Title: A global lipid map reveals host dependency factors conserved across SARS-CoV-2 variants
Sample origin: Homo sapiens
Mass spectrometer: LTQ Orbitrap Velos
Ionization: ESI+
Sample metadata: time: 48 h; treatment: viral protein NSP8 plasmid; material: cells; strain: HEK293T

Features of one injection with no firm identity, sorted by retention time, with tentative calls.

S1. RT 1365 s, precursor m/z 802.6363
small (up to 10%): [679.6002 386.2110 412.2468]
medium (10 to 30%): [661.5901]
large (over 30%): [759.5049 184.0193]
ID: Ion formula probably C45H89NO8P+. A better scan would help confirm this. Much of the strong signal is not assigned to this ion.

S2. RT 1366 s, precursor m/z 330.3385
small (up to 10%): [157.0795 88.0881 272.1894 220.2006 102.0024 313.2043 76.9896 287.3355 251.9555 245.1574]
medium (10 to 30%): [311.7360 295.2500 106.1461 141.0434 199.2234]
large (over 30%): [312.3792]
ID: Ion formula probably C20H44NO2+. Much of the strong signal is not assigned to this ion.

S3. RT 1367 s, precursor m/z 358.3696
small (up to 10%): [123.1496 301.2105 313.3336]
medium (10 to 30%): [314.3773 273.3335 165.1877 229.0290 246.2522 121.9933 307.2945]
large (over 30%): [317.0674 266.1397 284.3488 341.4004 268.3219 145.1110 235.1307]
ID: Ion formula probably C22H48NO2+.
